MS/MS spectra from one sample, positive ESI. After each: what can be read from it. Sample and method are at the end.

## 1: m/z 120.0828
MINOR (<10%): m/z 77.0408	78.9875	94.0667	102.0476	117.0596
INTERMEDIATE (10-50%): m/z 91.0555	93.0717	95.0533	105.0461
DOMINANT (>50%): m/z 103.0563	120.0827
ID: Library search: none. Formula: undetermined. Neutral losses: NH3 to 103.0563, HCN to 93.0717. Retention time: 0.8 min.

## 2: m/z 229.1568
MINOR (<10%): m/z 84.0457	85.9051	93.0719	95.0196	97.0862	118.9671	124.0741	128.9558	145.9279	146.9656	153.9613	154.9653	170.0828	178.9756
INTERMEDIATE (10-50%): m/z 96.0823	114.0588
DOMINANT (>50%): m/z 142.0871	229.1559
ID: [M]+ of C11H21N2O3; best candidate, uncertain: Tmap, CC(C(=O)N1CCCC1C(=O)[O-])[N+](C)(C)C. This scan alone may not settle the call. Confidence 0.63. Retention time: 0.9 min.
Annotated peaks: 84.0457 = C4H6NO+; 96.0823 = C6H10N+; 142.0871 = C7H12NO2+ loss of C4H9NO; 170.0828 = C8H12NO3+ loss of C3H9N; 229.1559 = C11H21N2O3+ (precursor)
Candidates for C11H20N2O3 [M]+, with the chance of each: Tmap, CC(C(=O)N1CCCC1C(=O)[O-])[N+](C)(C)C 0.63; something else 0.37

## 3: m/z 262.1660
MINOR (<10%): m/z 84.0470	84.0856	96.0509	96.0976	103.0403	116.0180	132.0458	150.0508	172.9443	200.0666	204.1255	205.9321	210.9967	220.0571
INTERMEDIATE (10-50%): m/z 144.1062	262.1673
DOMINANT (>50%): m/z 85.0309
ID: Ion formula probably C12H24NO5+. This scan alone may not settle the call. Much of the strong signal is not assigned to this ion. Retention time: 0.7 min.

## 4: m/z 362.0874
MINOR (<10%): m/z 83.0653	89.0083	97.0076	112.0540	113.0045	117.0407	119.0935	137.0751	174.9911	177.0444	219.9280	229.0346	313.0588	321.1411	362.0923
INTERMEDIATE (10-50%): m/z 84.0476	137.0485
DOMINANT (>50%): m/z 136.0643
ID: Likely formula C11H16N5O7P ([M+H]+, ion C11H17N5O7P+). Confidence 0.74. Retention time: 0.7 min.
Annotated peaks: 174.9911 = C4H4N2O4P+
Candidates for C11H16N5O7P [M+H]+, with the chance of each: COP(=O)(O)OCC1OC(n2cnc3c(N)ncnc32)C(O)C1O 0.14; 2'-O-methyladenosine 5'-monophosphate, COC1C(O)C(COP(=O)(O)O)OC1n1cnc2c(N)ncnc21 0.12; COP(=O)(O)OC1C(CO)OC(n2cnc3c(N)ncnc32)C1O 0.11; COC1C(OP(=O)(O)O)C(CO)OC1n1cnc2c(N)ncnc21 0.04; COC1C(CO)OC(n2cnc3c(N)ncnc32)C1OP(=O)(O)O 0.04; something else 0.55

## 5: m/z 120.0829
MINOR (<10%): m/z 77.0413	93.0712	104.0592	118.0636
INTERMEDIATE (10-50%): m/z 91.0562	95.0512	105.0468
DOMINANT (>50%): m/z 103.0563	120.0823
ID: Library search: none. Formula: undetermined. Neutral losses: NH3 to 103.0563. Fragments with one fitting formula: 93.0712 C7H9+. Retention time: 0.8 min.

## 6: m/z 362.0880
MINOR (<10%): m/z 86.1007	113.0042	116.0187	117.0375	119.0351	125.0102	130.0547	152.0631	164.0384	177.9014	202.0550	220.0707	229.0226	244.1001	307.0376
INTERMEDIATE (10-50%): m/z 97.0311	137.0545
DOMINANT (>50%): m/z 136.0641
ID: Likely formula C11H16N5O7P ([M+H]+, ion C11H17N5O7P+). Confidence 0.92. Retention time: 0.7 min.
Candidates for C11H16N5O7P [M+H]+, with the chance of each: COP(=O)(O)OCC1OC(n2cnc3c(N)ncnc32)C(O)C1O 0.21; 2'-O-methyladenosine 5'-monophosphate, COC1C(O)C(COP(=O)(O)O)OC1n1cnc2c(N)ncnc21 0.04; something else 0.75

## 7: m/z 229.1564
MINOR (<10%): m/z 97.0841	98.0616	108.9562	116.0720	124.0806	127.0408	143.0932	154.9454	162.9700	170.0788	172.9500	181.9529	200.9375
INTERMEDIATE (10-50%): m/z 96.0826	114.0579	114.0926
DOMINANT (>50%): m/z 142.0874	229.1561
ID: Likely formula C11H20N2O3 ([M+H]+, ion C11H21N2O3+). This scan alone may not settle the call. Confidence 0.76. Retention time: 0.9 min.
Annotated peaks: 98.0616 = C5H8NO+; 114.0926 = C6H12NO+; 116.0720 = C5H10NO2+; 142.0874 = C7H12NO2+ loss of C4H9NO; 229.1561 = C11H21N2O3+ (precursor)

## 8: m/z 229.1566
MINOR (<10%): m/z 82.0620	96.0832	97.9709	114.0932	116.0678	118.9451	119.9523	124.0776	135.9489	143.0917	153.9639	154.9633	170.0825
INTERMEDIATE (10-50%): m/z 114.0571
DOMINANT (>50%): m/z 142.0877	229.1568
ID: Likely formula C11H20N2O3 ([M+H]+, ion C11H21N2O3+). This scan alone may not settle the call. Confidence 0.75. Retention time: 0.8 min.
Annotated peaks: 142.0877 = C7H12NO2+ loss of C4H9NO; 229.1568 = C11H21N2O3+ (precursor)

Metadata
Instrument: maXis
This injection: run type: pooled QC
Dataset: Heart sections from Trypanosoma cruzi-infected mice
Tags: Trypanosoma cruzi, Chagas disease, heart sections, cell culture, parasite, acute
